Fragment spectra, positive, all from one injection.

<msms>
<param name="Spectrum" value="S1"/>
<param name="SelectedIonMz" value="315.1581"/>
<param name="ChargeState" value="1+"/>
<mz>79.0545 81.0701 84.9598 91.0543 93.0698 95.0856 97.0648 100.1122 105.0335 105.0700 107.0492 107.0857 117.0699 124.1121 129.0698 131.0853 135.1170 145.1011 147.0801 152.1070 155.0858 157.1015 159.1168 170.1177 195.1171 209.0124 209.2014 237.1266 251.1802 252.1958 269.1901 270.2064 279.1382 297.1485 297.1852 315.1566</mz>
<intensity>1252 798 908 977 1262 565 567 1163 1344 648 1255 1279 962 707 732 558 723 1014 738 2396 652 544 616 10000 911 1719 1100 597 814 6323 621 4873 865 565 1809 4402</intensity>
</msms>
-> The ion is C19H23O4+. A better scan would help confirm this. Some main peaks are unassigned, so the spectrum may be mixed. Observed at 3.7 min.

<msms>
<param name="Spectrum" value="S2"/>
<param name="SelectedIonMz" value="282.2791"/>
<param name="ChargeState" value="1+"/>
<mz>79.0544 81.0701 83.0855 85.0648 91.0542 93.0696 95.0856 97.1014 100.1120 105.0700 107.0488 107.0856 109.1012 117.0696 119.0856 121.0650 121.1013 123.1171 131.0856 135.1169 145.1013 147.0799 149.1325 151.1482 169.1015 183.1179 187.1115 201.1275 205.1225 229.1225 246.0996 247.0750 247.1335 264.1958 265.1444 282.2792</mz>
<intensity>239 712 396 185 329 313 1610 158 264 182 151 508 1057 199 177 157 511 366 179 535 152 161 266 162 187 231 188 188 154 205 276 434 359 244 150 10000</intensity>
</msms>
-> Likely formula C18H35NO ([M+H]+, ion C18H36NO+). Estimated probability 0.82. Observed at 3.8 min.
Peak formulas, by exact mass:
  m/z 282.2792 precursor
  m/z 151.1482 C11H19+
  m/z 149.1325 C11H17+
  m/z 135.1169 C10H15+
  m/z 123.1171 C9H15+
  m/z 121.1013 C9H13+
  m/z 119.0856 C9H11+
  m/z 109.1012 C8H13+
  m/z 107.0856 C8H11+
  m/z 105.0700 C8H9+
  m/z 100.1120 C6H14N+
  m/z 97.1014 C7H13+
  m/z 95.0856 C7H11+
  m/z 93.0696 C7H9+
  m/z 91.0542 C7H7+
  m/z 85.0648 C5H9O+
  m/z 83.0855 C6H11+
  m/z 81.0701 C6H9+
  m/z 79.0544 C6H7+

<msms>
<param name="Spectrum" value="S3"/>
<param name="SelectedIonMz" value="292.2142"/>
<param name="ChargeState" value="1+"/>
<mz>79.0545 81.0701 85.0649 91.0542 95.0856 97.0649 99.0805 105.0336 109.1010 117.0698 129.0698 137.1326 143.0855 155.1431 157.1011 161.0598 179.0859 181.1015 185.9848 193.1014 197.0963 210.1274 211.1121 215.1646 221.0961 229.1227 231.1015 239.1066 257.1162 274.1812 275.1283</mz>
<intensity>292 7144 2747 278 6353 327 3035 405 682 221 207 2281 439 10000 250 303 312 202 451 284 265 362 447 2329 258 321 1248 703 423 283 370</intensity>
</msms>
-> Likely formula C14H26O5 ([M+NH4]+, ion C14H30NO5+). Estimated probability 0.90. Observed at 3.9 min.
Peak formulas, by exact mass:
  m/z 215.1646 C12H23O3+
  m/z 155.1431 C10H19O+
  m/z 143.0855 C11H11+
  m/z 137.1326 C10H17+
  m/z 109.1010 C8H13+
  m/z 105.0336 C7H5O+
  m/z 99.0805 C6H11O+
  m/z 95.0856 C7H11+
  m/z 85.0649 C5H9O+
  m/z 81.0701 C6H9+

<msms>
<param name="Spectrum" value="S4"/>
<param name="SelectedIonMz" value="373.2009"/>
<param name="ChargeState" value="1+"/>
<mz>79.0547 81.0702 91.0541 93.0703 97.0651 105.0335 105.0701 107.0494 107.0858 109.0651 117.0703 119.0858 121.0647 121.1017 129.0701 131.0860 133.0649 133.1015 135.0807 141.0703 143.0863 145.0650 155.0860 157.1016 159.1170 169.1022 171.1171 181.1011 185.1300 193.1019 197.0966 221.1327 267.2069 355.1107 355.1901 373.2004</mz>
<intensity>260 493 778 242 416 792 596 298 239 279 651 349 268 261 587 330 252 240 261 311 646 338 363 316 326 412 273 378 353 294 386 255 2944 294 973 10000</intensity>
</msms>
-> Ion formula probably C22H29O5+. Estimated probability 0.79. Observed at 3.9 min.
Peak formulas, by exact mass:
  m/z 373.2004 precursor
  m/z 355.1901 C22H27O4+
  m/z 221.1327 C17H17+
  m/z 197.0966 C14H13O+
  m/z 193.1019 C15H13+
  m/z 181.1011 C14H13+
  m/z 171.1171 C13H15+
  m/z 169.1022 C13H13+
  m/z 159.1170 C12H15+
  m/z 157.1016 C12H13+
  m/z 155.0860 C12H11+
  m/z 145.0650 C10H9O+
  m/z 143.0863 C11H11+
  m/z 141.0703 C11H9+
  m/z 135.0807 C9H11O+
  m/z 133.1015 C10H13+
  m/z 133.0649 C9H9O+
  m/z 131.0860 C10H11+
  m/z 129.0701 C10H9+
  m/z 121.1017 C9H13+
  m/z 121.0647 C8H9O+
  m/z 119.0858 C9H11+
  m/z 117.0703 C9H9+
  m/z 109.0651 C7H9O+
  m/z 107.0858 C8H11+
  m/z 107.0494 C7H7O+
  m/z 105.0701 C8H9+
  m/z 105.0335 C7H5O+
  m/z 97.0651 C6H9O+
  m/z 93.0703 C7H9+
  m/z 91.0541 C7H7+
  m/z 81.0702 C6H9+
  m/z 79.0547 C6H7+

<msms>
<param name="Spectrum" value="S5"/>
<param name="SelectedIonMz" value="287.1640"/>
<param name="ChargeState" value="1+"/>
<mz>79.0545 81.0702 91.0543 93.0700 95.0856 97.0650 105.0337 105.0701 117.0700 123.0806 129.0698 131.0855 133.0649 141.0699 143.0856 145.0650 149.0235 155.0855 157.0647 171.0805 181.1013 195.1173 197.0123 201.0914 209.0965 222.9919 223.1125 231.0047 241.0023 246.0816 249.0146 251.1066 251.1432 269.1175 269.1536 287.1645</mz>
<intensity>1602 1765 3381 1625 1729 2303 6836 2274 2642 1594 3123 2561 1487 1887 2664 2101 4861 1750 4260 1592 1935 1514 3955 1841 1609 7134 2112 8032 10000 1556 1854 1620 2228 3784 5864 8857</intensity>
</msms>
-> Ion formula probably C18H23O3+. Estimated probability 0.80. Observed at 3.9 min.
Peak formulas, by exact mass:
  m/z 287.1645 precursor
  m/z 269.1536 C18H21O2+
  m/z 251.1432 C18H19O+
  m/z 223.1125 C16H15O+
  m/z 209.0965 C15H13O+
  m/z 201.0914 C13H13O2+
  m/z 195.1173 C15H15+
  m/z 181.1013 C14H13+
  m/z 171.0805 C12H11O+
  m/z 157.0647 C11H9O+
  m/z 155.0855 C12H11+
  m/z 149.0235 C8H5O3+
  m/z 145.0650 C10H9O+
  m/z 143.0856 C11H11+
  m/z 141.0699 C11H9+
  m/z 133.0649 C9H9O+
  m/z 131.0855 C10H11+
  m/z 129.0698 C10H9+
  m/z 123.0806 C8H11O+
  m/z 117.0700 C9H9+
  m/z 105.0701 C8H9+
  m/z 105.0337 C7H5O+
  m/z 97.0650 C6H9O+
  m/z 95.0856 C7H11+
  m/z 93.0700 C7H9+
  m/z 91.0543 C7H7+
  m/z 81.0702 C6H9+
  m/z 79.0545 C6H7+

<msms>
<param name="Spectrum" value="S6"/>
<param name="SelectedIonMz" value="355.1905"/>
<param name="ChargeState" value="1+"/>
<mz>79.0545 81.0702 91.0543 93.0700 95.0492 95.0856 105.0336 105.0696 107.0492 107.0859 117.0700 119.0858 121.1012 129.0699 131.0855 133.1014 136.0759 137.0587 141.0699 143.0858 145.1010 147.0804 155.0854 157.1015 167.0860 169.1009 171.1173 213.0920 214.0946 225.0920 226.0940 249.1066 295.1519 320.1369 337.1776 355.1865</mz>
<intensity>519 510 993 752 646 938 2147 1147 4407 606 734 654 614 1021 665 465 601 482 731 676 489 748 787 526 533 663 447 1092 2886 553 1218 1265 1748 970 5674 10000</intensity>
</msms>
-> By mass alone: 171.1173 C13H15+, 157.1015 C12H13+, 143.0858 C11H11+, 141.0699 C11H9+, 133.1014 C10H13+, 131.0855 C10H11+, 129.0699 C10H9+, 121.1012 C9H13+, 119.0858 C9H11+, 117.0700 C9H9+, 107.0859 C8H11+, 95.0856 C7H11+, 93.0700 C7H9+, 91.0543 C7H7+, 81.0702 C6H9+, 79.0545 C6H7+. Often a marker: 91.0543 (benzyl or tropylium); isomers are possible. No formula scored well. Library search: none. Observed at 3.9 min.

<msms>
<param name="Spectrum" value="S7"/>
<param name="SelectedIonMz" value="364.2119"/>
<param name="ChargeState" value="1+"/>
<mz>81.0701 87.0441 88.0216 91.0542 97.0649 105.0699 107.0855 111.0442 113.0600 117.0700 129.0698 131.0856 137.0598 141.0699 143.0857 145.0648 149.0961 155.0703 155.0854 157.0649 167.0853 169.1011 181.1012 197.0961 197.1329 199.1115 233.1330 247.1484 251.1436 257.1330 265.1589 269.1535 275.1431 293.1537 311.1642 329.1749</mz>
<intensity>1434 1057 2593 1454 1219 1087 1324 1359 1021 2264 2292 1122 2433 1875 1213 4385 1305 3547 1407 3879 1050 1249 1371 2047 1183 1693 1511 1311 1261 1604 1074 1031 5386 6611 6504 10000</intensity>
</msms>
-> Likely formula C20H26O5 ([M+NH4]+, ion C20H30NO5+). Estimated probability 0.86. Observed at 4.0 min.
Peak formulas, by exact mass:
  m/z 329.1749 C20H25O4+
  m/z 311.1642 C20H23O3+
  m/z 293.1537 C20H21O2+
  m/z 275.1431 C20H19O+
  m/z 269.1535 C18H21O2+
  m/z 265.1589 C19H21O+
  m/z 251.1436 C18H19O+
  m/z 247.1484 C19H19+
  m/z 233.1330 C18H17+
  m/z 199.1115 C14H15O+
  m/z 197.1329 C15H17+
  m/z 197.0961 C14H13O+
  m/z 181.1012 C14H13+
  m/z 169.1011 C13H13+
  m/z 167.0853 C13H11+
  m/z 157.0649 C11H9O+
  m/z 155.0854 C12H11+
  m/z 155.0703 C8H11O3+
  m/z 149.0961 C10H13O+
  m/z 145.0648 C10H9O+
  m/z 143.0857 C11H11+
  m/z 141.0699 C11H9+
  m/z 137.0598 C8H9O2+
  m/z 131.0856 C10H11+
  m/z 129.0698 C10H9+
  m/z 117.0700 C9H9+
  m/z 113.0600 C6H9O2+
  m/z 111.0442 C6H7O2+
  m/z 107.0855 C8H11+
  m/z 105.0699 C8H9+
  m/z 97.0649 C6H9O+
  m/z 91.0542 C7H7+
  m/z 87.0441 C4H7O2+
  m/z 81.0701 C6H9+

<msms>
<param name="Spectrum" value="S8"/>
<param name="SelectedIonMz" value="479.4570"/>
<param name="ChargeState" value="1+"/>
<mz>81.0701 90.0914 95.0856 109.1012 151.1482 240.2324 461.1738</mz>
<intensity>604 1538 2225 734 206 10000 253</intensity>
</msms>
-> The ion at 240.2324 would be the monomer if this is a proton-bound dimer. Ranked ion formulas (unconfirmed): C30H59N2O2+, score 0.63. The first would be C30H58N2O2 as [M+H]+. Assuming C30H59N2O2+: fragments: 240.2324 C15H30NO+, 109.1012 C8H13+, 95.0856 C7H11+, 90.0914 C4H12NO+, 81.0701 C6H9+. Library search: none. Observed at 4.0 min.

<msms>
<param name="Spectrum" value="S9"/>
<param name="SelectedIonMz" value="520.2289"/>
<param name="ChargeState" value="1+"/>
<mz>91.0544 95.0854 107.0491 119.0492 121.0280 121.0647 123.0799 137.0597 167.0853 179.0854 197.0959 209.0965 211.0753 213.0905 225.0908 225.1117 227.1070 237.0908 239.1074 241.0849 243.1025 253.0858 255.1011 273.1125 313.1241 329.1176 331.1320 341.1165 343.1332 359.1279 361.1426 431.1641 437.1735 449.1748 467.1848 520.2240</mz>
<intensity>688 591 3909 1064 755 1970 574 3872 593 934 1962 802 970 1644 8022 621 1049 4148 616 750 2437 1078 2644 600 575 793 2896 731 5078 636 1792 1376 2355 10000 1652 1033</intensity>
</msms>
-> Ion formula probably C30H34NO7+. Estimated probability 0.53. Observed at 4.0 min.
Peak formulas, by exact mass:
  m/z 467.1848 C30H27O5+
  m/z 449.1748 C30H25O4+
  m/z 437.1735 C29H25O4+
  m/z 431.1641 C30H23O3+
  m/z 361.1426 C23H21O4+
  m/z 359.1279 C23H19O4+
  m/z 343.1332 C23H19O3+
  m/z 341.1165 C23H17O3+
  m/z 331.1320 C22H19O3+
  m/z 329.1176 C22H17O3+
  m/z 313.1241 C22H17O2+
  m/z 273.1125 C16H17O4+
  m/z 255.1011 C16H15O3+
  m/z 253.0858 C16H13O3+
  m/z 243.1025 C15H15O3+
  m/z 241.0849 C15H13O3+
  m/z 239.1074 C16H15O2+
  m/z 237.0908 C16H13O2+
  m/z 227.1070 C15H15O2+
  m/z 225.1117 C12H17O4+
  m/z 225.0908 C15H13O2+
  m/z 213.0905 C14H13O2+
  m/z 211.0753 C14H11O2+
  m/z 209.0965 C15H13O+
  m/z 197.0959 C14H13O+
  m/z 179.0854 C14H11+
  m/z 167.0853 C13H11+
  m/z 137.0597 C8H9O2+
  m/z 123.0799 C8H11O+
  m/z 121.0647 C8H9O+
  m/z 121.0280 C7H5O2+
  m/z 119.0492 C8H7O+
  m/z 107.0491 C7H7O+
  m/z 95.0854 C7H11+
  m/z 91.0544 C7H7+

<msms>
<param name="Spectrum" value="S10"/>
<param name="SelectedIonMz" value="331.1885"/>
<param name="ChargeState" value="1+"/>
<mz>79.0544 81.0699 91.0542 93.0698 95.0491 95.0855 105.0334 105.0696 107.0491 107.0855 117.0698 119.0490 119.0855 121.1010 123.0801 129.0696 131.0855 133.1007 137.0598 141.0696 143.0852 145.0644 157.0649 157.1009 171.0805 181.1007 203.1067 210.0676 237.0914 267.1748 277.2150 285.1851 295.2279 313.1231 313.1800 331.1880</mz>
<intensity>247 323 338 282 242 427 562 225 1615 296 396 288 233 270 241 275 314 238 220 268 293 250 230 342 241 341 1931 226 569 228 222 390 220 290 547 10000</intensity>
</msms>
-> Likely formula C20H26O4 ([M+H]+, ion C20H27O4+). Estimated probability 0.77. Observed at 4.1 min.
Peak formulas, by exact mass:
  m/z 331.1880 precursor
  m/z 313.1800 C20H25O3+
  m/z 285.1851 C19H25O2+
  m/z 267.1748 C19H23O+
  m/z 203.1067 C13H15O2+
  m/z 181.1007 C14H13+
  m/z 171.0805 C12H11O+
  m/z 157.1009 C12H13+
  m/z 157.0649 C11H9O+
  m/z 145.0644 C10H9O+
  m/z 143.0852 C11H11+
  m/z 141.0696 C11H9+
  m/z 137.0598 C8H9O2+
  m/z 133.1007 C10H13+
  m/z 131.0855 C10H11+
  m/z 129.0696 C10H9+
  m/z 123.0801 C8H11O+
  m/z 121.1010 C9H13+
  m/z 119.0855 C9H11+
  m/z 119.0490 C8H7O+
  m/z 117.0698 C9H9+
  m/z 107.0855 C8H11+
  m/z 107.0491 C7H7O+
  m/z 105.0696 C8H9+
  m/z 105.0334 C7H5O+
  m/z 95.0855 C7H11+
  m/z 95.0491 C6H7O+
  m/z 93.0698 C7H9+
  m/z 91.0542 C7H7+
  m/z 81.0699 C6H9+
  m/z 79.0544 C6H7+

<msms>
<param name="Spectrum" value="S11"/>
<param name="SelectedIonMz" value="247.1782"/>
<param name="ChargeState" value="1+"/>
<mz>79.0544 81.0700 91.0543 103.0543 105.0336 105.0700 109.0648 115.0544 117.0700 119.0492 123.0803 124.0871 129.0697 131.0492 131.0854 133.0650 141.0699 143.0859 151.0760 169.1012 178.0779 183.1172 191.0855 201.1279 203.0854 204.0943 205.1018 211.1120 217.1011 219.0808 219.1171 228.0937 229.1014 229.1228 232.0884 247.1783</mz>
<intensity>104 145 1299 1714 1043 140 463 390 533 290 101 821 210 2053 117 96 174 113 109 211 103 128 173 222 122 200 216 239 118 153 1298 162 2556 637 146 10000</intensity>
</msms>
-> By mass alone: 81.0700 C6H9+. No formula scored well. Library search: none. Observed at 4.2 min.

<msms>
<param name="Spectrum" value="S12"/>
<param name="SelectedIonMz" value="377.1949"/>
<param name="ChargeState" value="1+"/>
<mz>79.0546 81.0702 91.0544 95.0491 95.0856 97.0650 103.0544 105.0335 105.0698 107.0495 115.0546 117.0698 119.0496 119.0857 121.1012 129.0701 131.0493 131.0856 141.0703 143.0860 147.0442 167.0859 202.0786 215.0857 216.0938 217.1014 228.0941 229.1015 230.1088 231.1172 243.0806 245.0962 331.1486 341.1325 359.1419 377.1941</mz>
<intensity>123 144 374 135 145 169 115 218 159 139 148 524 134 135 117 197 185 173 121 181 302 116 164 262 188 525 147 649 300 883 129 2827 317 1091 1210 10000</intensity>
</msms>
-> The ion is C19H30NaO6+. Another ion of the same compound would help confirm this. Observed at 4.2 min.

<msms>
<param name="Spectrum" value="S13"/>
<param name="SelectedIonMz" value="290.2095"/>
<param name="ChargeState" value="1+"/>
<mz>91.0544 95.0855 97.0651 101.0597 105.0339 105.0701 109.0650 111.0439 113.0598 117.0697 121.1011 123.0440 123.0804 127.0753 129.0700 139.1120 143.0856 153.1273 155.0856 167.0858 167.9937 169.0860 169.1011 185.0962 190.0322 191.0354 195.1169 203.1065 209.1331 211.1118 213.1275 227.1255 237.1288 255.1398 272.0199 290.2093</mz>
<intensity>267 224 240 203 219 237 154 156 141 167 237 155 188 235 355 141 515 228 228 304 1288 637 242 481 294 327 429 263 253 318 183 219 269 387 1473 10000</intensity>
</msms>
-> The ion is C16H29NNaO2+. Another ion of the same compound would help confirm this. Observed at 4.3 min.

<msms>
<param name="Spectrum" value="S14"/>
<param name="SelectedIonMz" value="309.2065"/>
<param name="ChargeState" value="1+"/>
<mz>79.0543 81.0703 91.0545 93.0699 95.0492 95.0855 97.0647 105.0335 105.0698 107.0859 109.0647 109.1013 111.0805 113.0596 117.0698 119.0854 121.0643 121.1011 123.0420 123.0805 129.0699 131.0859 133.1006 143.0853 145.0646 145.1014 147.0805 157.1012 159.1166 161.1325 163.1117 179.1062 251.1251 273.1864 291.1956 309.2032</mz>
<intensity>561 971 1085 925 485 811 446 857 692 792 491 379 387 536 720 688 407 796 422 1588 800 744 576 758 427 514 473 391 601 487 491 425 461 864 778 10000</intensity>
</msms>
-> Ion formula probably C18H29O4+. This spectrum alone may not be enough to confirm it. Estimated probability 0.59. Observed at 4.3 min.
Peak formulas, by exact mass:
  m/z 309.2032 precursor
  m/z 291.1956 C18H27O3+
  m/z 273.1864 C18H25O2+
  m/z 179.1062 C11H15O2+
  m/z 163.1117 C11H15O+
  m/z 161.1325 C12H17+
  m/z 159.1166 C12H15+
  m/z 157.1012 C12H13+
  m/z 147.0805 C10H11O+
  m/z 145.1014 C11H13+
  m/z 145.0646 C10H9O+
  m/z 143.0853 C11H11+
  m/z 133.1006 C10H13+
  m/z 131.0859 C10H11+
  m/z 129.0699 C10H9+
  m/z 123.0805 C8H11O+
  m/z 121.1011 C9H13+
  m/z 121.0643 C8H9O+
  m/z 119.0854 C9H11+
  m/z 117.0698 C9H9+
  m/z 113.0596 C6H9O2+
  m/z 111.0805 C7H11O+
  m/z 109.1013 C8H13+
  m/z 109.0647 C7H9O+
  m/z 107.0859 C8H11+
  m/z 105.0698 C8H9+
  m/z 105.0335 C7H5O+
  m/z 97.0647 C6H9O+
  m/z 95.0855 C7H11+
  m/z 95.0492 C6H7O+
  m/z 93.0699 C7H9+
  m/z 91.0545 C7H7+
  m/z 81.0703 C6H9+
  m/z 79.0543 C6H7+

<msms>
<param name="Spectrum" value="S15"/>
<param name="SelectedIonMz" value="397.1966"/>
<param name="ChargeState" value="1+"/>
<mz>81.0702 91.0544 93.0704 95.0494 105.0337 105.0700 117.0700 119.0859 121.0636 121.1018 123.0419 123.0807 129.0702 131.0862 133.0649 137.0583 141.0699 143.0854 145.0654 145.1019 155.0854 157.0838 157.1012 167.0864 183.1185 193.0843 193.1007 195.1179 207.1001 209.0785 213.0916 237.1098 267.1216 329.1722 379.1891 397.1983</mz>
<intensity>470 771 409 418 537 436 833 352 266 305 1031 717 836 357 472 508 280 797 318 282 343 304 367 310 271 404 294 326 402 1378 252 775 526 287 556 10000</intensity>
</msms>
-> Ion formula probably C22H30NaO5+. Estimated probability 0.66. Observed at 4.3 min.
Ranked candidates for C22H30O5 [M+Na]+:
  Cicaprost, CCC#CCC(C)C(O)C#CC1C(O)CC2CC(=CCOCC(=O)O)CC21, p=23%
  other, p=77%
Peak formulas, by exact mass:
  m/z 397.1983 precursor
  m/z 379.1891 C22H28NaO4+
  m/z 237.1098 C11H18NaO4+
  m/z 213.0916 C14H13O2+
  m/z 209.0785 C9H14NaO4+
  m/z 195.1179 C15H15+
  m/z 183.1185 C14H15+
  m/z 167.0864 C13H11+
  m/z 157.1012 C12H13+
  m/z 157.0838 C6H14NaO3+
  m/z 155.0854 C12H11+
  m/z 145.1019 C11H13+
  m/z 145.0654 C10H9O+
  m/z 143.0854 C11H11+
  m/z 141.0699 C11H9+
  m/z 137.0583 C6H10NaO2+
  m/z 133.0649 C9H9O+
  m/z 131.0862 C10H11+
  m/z 129.0702 C10H9+
  m/z 123.0807 C8H11O+
  m/z 123.0419 C5H8NaO2+
  m/z 121.1018 C9H13+
  m/z 119.0859 C9H11+
  m/z 117.0700 C9H9+
  m/z 105.0700 C8H9+
  m/z 105.0337 C7H5O+
  m/z 95.0494 C6H7O+
  m/z 93.0704 C7H9+
  m/z 91.0544 C7H7+
  m/z 81.0702 C6H9+

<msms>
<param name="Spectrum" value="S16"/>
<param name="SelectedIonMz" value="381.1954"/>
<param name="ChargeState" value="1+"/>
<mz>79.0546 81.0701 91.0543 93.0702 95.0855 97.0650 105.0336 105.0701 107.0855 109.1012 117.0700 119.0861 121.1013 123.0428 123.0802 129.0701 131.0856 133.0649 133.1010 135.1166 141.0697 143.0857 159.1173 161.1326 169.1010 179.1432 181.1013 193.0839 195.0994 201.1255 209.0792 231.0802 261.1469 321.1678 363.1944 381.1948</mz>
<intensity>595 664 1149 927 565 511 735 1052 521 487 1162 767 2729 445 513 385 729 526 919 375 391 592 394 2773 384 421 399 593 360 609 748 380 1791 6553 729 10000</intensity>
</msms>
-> By mass alone: 161.1326 C12H17+, 159.1173 C12H15+, 143.0857 C11H11+, 131.0856 C10H11+, 129.0701 C10H9+, 121.1013 C9H13+, 119.0861 C9H11+, 117.0700 C9H9+, 109.1012 C8H13+, 107.0855 C8H11+, 105.0701 C8H9+, 95.0855 C7H11+, 93.0702 C7H9+, 91.0543 C7H7+, 81.0701 C6H9+, 79.0546 C6H7+. Often a marker: 91.0543 (benzyl or tropylium); isomers are possible. No formula scored well. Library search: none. Observed at 4.3 min.

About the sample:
Species: Marinobacter
Instrument: Q Exactive
Preparation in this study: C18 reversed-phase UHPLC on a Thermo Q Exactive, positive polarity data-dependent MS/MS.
Data set: Bacterial inhibitory zone exp 20190118
Keywords: bacteria
